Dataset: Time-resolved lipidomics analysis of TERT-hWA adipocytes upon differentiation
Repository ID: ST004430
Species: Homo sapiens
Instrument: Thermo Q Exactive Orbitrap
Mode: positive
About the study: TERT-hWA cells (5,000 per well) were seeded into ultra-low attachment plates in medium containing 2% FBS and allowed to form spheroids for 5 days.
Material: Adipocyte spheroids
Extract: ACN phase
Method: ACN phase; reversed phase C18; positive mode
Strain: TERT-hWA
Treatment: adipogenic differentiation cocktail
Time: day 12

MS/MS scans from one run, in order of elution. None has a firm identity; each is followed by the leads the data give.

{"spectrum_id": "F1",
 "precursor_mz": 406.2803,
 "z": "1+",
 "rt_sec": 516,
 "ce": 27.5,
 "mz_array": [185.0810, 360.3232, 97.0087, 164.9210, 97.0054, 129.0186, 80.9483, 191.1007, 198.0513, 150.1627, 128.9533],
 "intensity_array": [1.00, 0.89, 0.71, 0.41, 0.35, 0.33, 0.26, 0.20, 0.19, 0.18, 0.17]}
Tentative composition C20H40NO7+. The call may need more than this one scan. Some main peaks are unassigned, so the spectrum may be mixed.

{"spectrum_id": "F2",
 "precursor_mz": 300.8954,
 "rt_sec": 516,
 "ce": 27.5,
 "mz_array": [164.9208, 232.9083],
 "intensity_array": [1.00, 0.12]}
Reads as inorganic or metal-containing ion. Confidence 0.80. The spectrum may be mixed.

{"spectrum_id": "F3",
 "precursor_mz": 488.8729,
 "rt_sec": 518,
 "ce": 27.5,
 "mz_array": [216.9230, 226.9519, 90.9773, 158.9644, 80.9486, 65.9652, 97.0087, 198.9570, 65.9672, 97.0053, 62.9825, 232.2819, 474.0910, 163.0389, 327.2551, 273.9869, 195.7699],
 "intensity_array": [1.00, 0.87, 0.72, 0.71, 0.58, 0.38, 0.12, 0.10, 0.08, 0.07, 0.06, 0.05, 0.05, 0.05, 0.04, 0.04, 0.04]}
Reads as inorganic or metal-containing ion. Confidence 0.80.

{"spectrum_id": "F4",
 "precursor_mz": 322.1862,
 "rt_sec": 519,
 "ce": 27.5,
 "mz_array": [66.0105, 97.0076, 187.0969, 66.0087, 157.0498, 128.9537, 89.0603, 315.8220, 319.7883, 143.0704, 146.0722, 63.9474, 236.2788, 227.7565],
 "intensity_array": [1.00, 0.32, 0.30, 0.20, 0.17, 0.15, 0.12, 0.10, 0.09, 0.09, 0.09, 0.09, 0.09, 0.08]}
Small ions: 143.0704 C7H11O3+, 89.0603 C4H9O2+.

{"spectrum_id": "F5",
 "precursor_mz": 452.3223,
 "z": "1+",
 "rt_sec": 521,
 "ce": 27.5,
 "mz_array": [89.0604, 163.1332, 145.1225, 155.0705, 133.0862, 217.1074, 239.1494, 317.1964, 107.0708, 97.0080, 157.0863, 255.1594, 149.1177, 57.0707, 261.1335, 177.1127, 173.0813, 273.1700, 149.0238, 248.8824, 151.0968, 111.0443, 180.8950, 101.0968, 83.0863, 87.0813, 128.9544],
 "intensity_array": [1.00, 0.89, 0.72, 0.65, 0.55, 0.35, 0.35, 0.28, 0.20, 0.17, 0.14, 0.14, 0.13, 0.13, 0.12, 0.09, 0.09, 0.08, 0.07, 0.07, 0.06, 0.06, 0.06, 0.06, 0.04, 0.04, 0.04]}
[M+NH4]+ of C22H42O8, probably Bis[2-(2-butoxyethoxy)ethyl] hexandioate, CCCCOCCOCCOC(=O)CCCCC(=O)OCCOCCOCCCC. Confidence 0.72.
Chance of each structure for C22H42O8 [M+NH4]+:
Bis[2-(2-butoxyethoxy)ethyl] hexandioate, CCCCOCCOCCOC(=O)CCCCC(=O)OCCOCCOCCCC (72%)
other (28%)
Annotated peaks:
57.0707: C4H9+ (*CCCC)
83.0863: C6H11+
87.0813: C5H11O+ (*COCCCC)
89.0604: C4H9O2+
101.0968: C6H13O+ (*CCOCCCC)
107.0708: C4H11O3+
111.0443: C6H7O2+
133.0862: C6H13O3+
145.1225: C8H17O2+ (*CCOCCOCCCC)
149.0238: C8H5O3+
149.1177: C7H17O3+
151.0968: C6H15O4+
155.0705: C8H11O3+
157.0863: C8H13O3+
163.1332: C8H19O3+ (*OCCOCCOCCCC)
173.0813: C8H13O4+
177.1127: C8H17O4+
217.1074: C10H17O5+
239.1494: C10H23O6+

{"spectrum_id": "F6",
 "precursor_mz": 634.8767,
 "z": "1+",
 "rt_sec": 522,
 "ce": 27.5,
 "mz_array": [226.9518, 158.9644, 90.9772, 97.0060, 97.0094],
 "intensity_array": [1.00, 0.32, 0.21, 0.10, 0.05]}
Reads as inorganic or metal-containing ion. Confidence 0.80.

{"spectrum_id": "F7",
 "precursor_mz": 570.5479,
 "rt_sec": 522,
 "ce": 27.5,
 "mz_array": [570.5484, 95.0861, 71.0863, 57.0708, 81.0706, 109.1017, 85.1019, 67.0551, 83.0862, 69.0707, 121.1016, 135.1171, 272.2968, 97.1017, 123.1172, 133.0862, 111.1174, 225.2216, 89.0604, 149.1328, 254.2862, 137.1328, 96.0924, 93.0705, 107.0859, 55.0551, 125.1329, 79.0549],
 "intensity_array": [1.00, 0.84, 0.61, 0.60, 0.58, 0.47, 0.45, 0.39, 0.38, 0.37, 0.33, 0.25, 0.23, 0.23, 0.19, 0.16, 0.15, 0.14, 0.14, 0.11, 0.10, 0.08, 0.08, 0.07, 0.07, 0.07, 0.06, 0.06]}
Small ions: 149.1328 C11H17+, 137.1328 C10H17+, 135.1171 C10H15+, 133.0862 C6H13O3+, 125.1329 C9H17+, 123.1172 C9H15+, 121.1016 C9H13+, 111.1174 C8H15+, 109.1017 C8H13+, 107.0859 C8H11+, 97.1017 C7H13+, 95.0861 C7H11+, 93.0705 C7H9+, 89.0604 C4H9O2+, 85.1019 C6H13+. The spectrum may be mixed.

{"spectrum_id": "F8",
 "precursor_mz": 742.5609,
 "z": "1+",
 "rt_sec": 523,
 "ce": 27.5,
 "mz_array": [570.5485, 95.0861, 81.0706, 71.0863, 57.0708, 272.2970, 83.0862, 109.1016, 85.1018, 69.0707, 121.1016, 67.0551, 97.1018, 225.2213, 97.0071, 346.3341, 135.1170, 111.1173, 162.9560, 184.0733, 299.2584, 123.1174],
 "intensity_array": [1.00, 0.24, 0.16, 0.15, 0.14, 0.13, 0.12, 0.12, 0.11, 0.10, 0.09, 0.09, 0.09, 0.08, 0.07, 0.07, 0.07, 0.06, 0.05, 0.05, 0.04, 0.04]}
Small ions: 135.1170 C10H15+, 121.1016 C9H13+, 111.1173 C8H15+, 109.1016 C8H13+, 97.1018 C7H13+, 95.0861 C7H11+, 85.1018 C6H13+, 83.0862 C6H11+. Candidate ion formulas, none certain: C45H76NO7+ (59% of fragment height).

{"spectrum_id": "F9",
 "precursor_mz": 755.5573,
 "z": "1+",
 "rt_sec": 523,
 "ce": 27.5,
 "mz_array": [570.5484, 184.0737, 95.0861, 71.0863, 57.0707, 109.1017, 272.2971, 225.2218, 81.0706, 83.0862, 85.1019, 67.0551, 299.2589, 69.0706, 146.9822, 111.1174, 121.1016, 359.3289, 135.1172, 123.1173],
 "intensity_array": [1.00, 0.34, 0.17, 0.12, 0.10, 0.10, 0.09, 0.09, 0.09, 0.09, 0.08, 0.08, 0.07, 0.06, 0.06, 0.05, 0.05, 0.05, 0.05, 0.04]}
Small ions: 121.1016 C9H13+, 111.1174 C8H15+, 109.1017 C8H13+, 95.0861 C7H11+, 83.0862 C6H11+.

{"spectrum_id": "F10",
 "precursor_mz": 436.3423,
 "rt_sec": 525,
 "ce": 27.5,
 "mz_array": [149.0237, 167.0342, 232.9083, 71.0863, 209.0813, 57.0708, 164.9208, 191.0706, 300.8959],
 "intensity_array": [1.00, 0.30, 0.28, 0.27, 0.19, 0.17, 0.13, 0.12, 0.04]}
[M+NH4]+ of C26H42O4; a weak lead is Diisononyl phthalate, CC(C)CCCCCCOC(=O)c1ccccc1C(=O)OCCCCCCC(C)C or something close to it. Likely class: Benzene and substituted derivatives. Confidence 0.68.
Chance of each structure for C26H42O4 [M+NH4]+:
Diisononyl phthalate, CC(C)CCCCCCOC(=O)c1ccccc1C(=O)OCCCCCCC(C)C (27%)
3-O-pentadecyl 1-O-propyl benzene-1,3-dicarboxylate, CCCCCCCCCCCCCCCOC(=O)c1cccc(C(=O)OCCC)c1 (3%)
Dinonyl phthalate, CCCCCCCCCOC(=O)c1ccccc1C(=O)OCCCCCCCCC (3%)
Octyl decyl phthalate, CCCCCCCCCCOC(=O)c1ccccc1C(=O)OCCCCCCCC (3%)
other (64%)
Annotated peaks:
57.0708: C4H9+
71.0863: C5H11+
149.0237: C8H5O3+
167.0342: C8H7O4+
191.0706: C11H11O3+
209.0813: C11H13O4+

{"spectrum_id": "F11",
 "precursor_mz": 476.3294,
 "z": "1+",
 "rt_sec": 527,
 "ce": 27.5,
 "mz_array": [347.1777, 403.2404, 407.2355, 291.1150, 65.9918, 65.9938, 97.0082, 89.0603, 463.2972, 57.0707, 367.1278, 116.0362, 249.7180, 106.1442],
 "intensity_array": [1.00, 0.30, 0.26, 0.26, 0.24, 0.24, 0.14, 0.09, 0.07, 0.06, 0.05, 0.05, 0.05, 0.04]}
[M+NH4]+ of C28H43O3P; best candidate, uncertain: bis(2,4-ditert-butylphenyl) hydrogen phosphite, CC(C)(C)c1ccc(OP(O)Oc2ccc(C(C)(C)C)cc2C(C)(C)C)c(C(C)(C)C)c1. Likely class: Benzene and substituted derivatives. Confidence 0.54.
Chance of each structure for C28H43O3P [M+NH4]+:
bis(2,4-ditert-butylphenyl) hydrogen phosphite, CC(C)(C)c1ccc(OP(O)Oc2ccc(C(C)(C)C)cc2C(C)(C)C)c(C(C)(C)C)c1 (54%)
other (46%)
Annotated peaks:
57.0707: C4H9+
291.1150: C16H20O3P+
347.1777: C20H28O3P+
403.2404: C24H36O3P+

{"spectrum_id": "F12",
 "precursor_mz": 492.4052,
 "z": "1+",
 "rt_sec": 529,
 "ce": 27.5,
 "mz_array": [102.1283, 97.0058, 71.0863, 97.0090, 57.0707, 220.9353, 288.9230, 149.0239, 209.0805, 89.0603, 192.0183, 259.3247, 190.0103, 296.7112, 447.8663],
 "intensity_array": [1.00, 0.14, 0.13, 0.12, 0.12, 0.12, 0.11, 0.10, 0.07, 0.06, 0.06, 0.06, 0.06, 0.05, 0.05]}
Tentative composition C30H54NO4+. Likely class: Benzene and substituted derivatives. Confidence 0.90.
Annotated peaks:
57.0707: C4H9+
71.0863: C5H11+
149.0239: C8H5O3+
209.0805: C11H13O4+

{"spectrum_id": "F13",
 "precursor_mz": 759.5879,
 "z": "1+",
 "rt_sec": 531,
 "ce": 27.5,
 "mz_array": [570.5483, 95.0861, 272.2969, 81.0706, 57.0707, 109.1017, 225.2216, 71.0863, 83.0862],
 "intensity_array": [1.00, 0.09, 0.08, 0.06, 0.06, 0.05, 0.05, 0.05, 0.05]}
Small ions: 109.1017 C8H13+, 95.0861 C7H11+.

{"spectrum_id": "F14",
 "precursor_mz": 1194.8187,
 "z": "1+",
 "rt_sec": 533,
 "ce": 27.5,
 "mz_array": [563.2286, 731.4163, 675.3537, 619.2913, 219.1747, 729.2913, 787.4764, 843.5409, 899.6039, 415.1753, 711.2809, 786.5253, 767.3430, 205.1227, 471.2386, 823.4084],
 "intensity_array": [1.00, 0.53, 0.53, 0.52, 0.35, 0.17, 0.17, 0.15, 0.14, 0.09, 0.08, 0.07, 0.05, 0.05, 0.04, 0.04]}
Tentative composition C73H112NO12+. Confidence 0.35.
Annotated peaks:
205.1227: C13H17O2+
219.1747: C15H23O+
415.1753: C23H27O7+
471.2386: C27H35O7+
675.3537: C40H51O9+
729.2913: C41H45O12+
731.4163: C44H59O9+
843.5409: C52H75O9+
899.6039: C56H83O9+

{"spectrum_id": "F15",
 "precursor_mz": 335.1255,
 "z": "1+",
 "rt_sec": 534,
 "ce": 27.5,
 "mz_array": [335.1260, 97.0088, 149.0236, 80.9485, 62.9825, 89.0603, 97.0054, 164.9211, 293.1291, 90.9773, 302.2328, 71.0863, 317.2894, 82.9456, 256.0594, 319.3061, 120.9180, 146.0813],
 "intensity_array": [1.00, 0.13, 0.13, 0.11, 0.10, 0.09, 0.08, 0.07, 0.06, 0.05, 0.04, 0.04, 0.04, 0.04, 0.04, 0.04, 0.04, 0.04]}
The ion is C19H20NaO4+. Another ion of the same compound would help confirm this.

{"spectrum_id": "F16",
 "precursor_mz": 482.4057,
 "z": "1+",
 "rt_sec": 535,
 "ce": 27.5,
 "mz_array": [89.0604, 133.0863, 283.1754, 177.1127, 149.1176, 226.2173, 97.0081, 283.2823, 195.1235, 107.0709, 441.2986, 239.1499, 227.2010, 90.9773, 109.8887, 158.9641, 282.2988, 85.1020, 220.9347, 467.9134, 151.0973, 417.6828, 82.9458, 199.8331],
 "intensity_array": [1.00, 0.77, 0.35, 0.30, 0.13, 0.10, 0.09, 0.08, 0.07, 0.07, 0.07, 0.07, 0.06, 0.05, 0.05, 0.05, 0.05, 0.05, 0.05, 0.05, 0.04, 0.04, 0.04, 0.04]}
Ion C25H56NO7+, likely [M+NH4]+ of C25H52O7; structure open. Likely class: Organooxygen compounds. Confidence 0.89.
Chance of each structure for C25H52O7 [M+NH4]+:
CCCCCCCCCCCCCOCCOCCOCCOCCOCCOCCO (27%)
CCCCCCCCCCCC(C)OCCOCCOCCOCCOCCOCCO (in silico) (8%)
other (65%)
Annotated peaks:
85.1020: C6H13+
107.0709: C4H11O3+
149.1176: C7H17O3+
151.0973: C6H15O4+
195.1235: C8H19O5+
226.2173: C14H28NO+
227.2010: C14H27O2+
239.1499: C10H23O6+
283.1754: C12H27O7+

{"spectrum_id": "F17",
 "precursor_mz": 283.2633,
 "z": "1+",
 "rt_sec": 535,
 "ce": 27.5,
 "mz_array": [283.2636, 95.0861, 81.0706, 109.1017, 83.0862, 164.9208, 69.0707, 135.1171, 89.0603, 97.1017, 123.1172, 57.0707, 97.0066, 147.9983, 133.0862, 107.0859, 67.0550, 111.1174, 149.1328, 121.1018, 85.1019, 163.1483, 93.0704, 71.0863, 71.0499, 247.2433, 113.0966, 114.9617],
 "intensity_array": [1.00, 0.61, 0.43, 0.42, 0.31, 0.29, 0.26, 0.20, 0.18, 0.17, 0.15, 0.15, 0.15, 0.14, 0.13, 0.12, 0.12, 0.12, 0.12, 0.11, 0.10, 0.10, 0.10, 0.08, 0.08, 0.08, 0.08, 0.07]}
Ion C18H35O2+, likely [M+H]+ of C18H34O2; structure open. Confidence 0.79.
Annotated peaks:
57.0707: C4H9+
67.0550: C5H7+
69.0707: C5H9+
71.0499: C4H7O+
71.0863: C5H11+
81.0706: C6H9+
83.0862: C6H11+
85.1019: C6H13+
93.0704: C7H9+
95.0861: C7H11+
97.1017: C7H13+
107.0859: C8H11+
109.1017: C8H13+
111.1174: C8H15+
113.0966: C7H13O+
121.1018: C9H13+
123.1172: C9H15+
135.1171: C10H15+
149.1328: C11H17+
247.2433: C18H31+
283.2636: precursor

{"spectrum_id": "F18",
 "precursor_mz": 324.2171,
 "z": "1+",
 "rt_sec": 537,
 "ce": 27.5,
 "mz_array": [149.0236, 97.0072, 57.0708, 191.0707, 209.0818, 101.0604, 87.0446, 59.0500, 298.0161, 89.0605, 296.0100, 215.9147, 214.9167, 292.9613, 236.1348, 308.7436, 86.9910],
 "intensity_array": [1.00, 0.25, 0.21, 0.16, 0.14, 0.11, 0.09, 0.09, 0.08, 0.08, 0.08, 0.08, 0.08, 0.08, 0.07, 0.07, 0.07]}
Ion C18H30NO4+, likely [M+NH4]+ of C18H26O4; structure open. Likely class: Benzene and substituted derivatives. This scan alone may not settle the call. Confidence 0.84.
Annotated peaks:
57.0708: C4H9+
59.0500: C3H7O+
87.0446: C4H7O2+
101.0604: C5H9O2+
149.0236: C8H5O3+
209.0818: C11H13O4+

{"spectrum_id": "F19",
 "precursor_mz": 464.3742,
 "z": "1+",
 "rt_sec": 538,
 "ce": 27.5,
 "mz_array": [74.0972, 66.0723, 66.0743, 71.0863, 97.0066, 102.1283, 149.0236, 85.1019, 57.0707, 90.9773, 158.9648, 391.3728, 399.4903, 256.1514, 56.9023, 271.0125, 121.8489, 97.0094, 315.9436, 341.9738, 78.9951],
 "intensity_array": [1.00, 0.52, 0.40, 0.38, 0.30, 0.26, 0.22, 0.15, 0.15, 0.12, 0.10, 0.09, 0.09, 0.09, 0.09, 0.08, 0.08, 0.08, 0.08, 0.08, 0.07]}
The ion is C28H50NO4+. This scan alone may not settle the call. Confidence 0.92.
Annotated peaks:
57.0707: C4H9+
71.0863: C5H11+
74.0972: C4H12N+
85.1019: C6H13+
102.1283: C6H16N+
149.0236: C8H5O3+
